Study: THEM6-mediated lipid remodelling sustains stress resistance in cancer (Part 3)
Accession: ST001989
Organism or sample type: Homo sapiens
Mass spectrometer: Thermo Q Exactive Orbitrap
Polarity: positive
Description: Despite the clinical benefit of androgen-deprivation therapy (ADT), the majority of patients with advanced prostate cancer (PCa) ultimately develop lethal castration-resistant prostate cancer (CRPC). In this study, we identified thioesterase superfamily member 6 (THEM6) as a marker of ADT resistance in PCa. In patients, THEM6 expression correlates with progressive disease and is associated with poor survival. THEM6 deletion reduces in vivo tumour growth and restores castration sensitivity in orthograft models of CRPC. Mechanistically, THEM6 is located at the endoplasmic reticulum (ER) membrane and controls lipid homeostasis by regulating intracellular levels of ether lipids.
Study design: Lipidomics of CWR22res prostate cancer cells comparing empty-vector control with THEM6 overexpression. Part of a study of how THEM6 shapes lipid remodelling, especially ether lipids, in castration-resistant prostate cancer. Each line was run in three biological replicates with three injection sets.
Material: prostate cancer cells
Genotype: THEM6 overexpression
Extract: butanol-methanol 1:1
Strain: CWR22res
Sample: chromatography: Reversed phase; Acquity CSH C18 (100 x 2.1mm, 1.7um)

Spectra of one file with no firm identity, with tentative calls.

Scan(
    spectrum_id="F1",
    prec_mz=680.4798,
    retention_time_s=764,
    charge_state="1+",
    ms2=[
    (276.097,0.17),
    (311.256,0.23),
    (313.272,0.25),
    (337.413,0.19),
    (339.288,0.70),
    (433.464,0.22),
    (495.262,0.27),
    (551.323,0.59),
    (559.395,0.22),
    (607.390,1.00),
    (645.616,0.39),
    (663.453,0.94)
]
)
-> Best ion formula, uncertain: C42H67NO4P+.

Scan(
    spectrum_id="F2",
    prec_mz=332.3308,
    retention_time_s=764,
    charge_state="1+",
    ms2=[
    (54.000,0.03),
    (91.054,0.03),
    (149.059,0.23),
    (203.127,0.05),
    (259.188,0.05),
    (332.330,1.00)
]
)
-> Best ion formula, uncertain: C23H42N+.

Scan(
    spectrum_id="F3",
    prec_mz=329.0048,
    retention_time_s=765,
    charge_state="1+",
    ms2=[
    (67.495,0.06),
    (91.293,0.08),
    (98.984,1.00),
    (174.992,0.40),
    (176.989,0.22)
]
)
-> Best ion formula, uncertain: C9H19Cl3O4P+. What was isolated is the M+2 isotope of that ion.

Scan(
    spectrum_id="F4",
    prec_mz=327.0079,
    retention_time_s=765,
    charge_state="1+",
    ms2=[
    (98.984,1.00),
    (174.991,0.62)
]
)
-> Best ion formula, uncertain: C9H19Cl3O4P+.
Ranked candidates for C9H18Cl3O4P [M+H]+: Tris(2-chloropropyl) phosphate, CC(Cl)COP(=O)(OCC(C)Cl)OCC(C)Cl, p=0.39; Tris(1-chloro-2-propyl)phosphate, CC(CCl)OP(=O)(OC(C)CCl)OC(C)CCl, p=0.17; bis(1-chloropropan-2-yl) 2-chloropropyl phosphate, CC(Cl)COP(=O)(OC(C)CCl)OC(C)CCl, p=0.06; 1-chloropropan-2-yl bis(2-chloropropyl) phosphate, CC(Cl)COP(=O)(OCC(C)Cl)OC(C)CCl, p=0.04; Tris(3-chloropropyl) phosphate, O=P(OCCCCl)(OCCCCl)OCCCCl, p=0.04; other, p=0.30

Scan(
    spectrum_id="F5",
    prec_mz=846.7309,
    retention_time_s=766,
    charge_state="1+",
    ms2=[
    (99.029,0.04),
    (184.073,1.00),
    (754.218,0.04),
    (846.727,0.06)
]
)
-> Likely formula C49H100NO7P ([M+H]+, ion C49H101NO7P+). Class: Glycerophospholipids.
Peak formulas, by exact mass: 846.727 C49H101NO7P+ precursor; 184.073 C5H15NO4P+

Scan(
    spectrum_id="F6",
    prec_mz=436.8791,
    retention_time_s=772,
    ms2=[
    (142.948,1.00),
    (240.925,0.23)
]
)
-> Reads as salt cluster ion (C4H11O12P2Na2K2+).

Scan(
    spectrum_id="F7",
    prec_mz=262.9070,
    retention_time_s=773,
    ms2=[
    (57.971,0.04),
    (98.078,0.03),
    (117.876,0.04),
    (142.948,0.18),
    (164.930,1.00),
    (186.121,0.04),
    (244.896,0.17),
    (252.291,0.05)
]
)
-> Likely inorganic or metal-containing ion.

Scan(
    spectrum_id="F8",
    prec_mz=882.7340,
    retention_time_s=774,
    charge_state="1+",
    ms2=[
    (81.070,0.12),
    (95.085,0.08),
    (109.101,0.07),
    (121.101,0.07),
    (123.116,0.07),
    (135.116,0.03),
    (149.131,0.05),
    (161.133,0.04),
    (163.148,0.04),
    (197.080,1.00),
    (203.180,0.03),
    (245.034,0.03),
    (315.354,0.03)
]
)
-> Likely Ubiquinol, COc1c(O)c(C)c(CC=C(C)CCC=C(C)CCC=C(C)CCC=C(C)CCC=C(C)CCC=C(C)CCC=C(C)CCC=C(C)CCC=C(C)CCC=C(C)C)c(O)c1OC (C59H92O4, [M+NH4]+). Class: Prenol lipids.
Peak formulas, by exact mass: 197.080 C10H13O4+ from *Cc1c(C)c(O)c(OC)c(OC)c1O; 163.148 C12H19+; 161.133 C12H17+; 149.131 C11H17+; 123.116 C9H15+ from *C=C(C)CCC=C(C)C; 121.101 C9H13+; 109.101 C8H13+; 95.085 C7H11+; 81.070 C6H9+
Ranked candidates for C59H92O4 [M+NH4]+: Ubiquinol, COc1c(O)c(C)c(CC=C(C)CCC=C(C)CCC=C(C)CCC=C(C)CCC=C(C)CCC=C(C)CCC=C(C)CCC=C(C)CCC=C(C)CCC=C(C)C)c(O)c1OC, p=0.74; other, p=0.26

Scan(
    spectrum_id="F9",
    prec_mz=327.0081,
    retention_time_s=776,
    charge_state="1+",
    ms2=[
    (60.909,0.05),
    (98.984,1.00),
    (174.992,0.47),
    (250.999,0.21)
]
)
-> Best ion formula, uncertain: C9H19Cl3O4P+.
Ranked candidates for C9H18Cl3O4P [M+H]+: Tris(2-chloropropyl) phosphate, CC(Cl)COP(=O)(OCC(C)Cl)OCC(C)Cl, p=0.39; Tris(1-chloro-2-propyl)phosphate, CC(CCl)OP(=O)(OC(C)CCl)OC(C)CCl, p=0.17; bis(1-chloropropan-2-yl) 2-chloropropyl phosphate, CC(Cl)COP(=O)(OC(C)CCl)OC(C)CCl, p=0.06; 1-chloropropan-2-yl bis(2-chloropropyl) phosphate, CC(Cl)COP(=O)(OCC(C)Cl)OC(C)CCl, p=0.04; Tris(3-chloropropyl) phosphate, O=P(OCCCCl)(OCCCCl)OCCCCl, p=0.04; other, p=0.30

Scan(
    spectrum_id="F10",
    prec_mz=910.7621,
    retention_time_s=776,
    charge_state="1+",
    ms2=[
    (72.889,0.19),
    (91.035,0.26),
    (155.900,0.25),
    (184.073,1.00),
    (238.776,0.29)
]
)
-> Likely formula C54H104NO7P ([M+H]+, ion C54H105NO7P+).
Peak formulas, by exact mass: 184.073 C5H15NO4P+

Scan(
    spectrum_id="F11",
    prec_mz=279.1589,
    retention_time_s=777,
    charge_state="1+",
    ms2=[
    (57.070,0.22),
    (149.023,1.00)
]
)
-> [M+H]+ of C16H22O4; a weak lead is Dibutyl phthalate, CCCCOC(=O)c1ccccc1C(=O)OCCCC or something close to it. Class: Benzene and substituted derivatives.
Peak formulas, by exact mass: 149.023 C8H5O3+ (C8H18O lost); 57.070 C4H9+
Ranked candidates for C16H22O4 [M+H]+: Dibutyl phthalate, CCCCOC(=O)c1ccccc1C(=O)OCCCC, p=0.55; Diisobutyl phthalate, CC(C)COC(=O)c1ccccc1C(=O)OCC(C)C, p=0.11; other, p=0.34

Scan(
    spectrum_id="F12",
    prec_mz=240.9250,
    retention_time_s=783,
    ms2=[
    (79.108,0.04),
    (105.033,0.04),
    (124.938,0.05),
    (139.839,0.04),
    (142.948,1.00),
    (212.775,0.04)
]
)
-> Likely inorganic or metal-containing ion.

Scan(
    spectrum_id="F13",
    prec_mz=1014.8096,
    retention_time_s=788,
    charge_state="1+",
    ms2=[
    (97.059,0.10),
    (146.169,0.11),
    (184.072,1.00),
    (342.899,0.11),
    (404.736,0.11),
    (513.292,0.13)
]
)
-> Best ion formula, uncertain: C58H113NO10P+.
Peak formulas, by exact mass: 184.072 C5H15NO4P+

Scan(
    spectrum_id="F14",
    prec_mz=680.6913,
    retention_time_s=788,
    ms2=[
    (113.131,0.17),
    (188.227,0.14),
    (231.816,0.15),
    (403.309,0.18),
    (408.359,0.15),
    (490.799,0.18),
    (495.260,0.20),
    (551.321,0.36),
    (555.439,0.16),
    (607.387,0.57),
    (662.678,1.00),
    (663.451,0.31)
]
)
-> Likely formula C44H89NO3 ([M+H]+, ion C44H90NO3+). Much of the strong signal is not assigned to this ion.

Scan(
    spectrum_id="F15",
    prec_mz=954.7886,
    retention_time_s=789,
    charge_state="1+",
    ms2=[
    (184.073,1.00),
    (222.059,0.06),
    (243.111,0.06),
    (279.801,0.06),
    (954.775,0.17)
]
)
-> Best ion formula, uncertain: C56H109NO8P+. Class: Glycerophospholipids.
Peak formulas, by exact mass: 954.775 C56H109NO8P+ precursor; 184.073 C5H15NO4P+
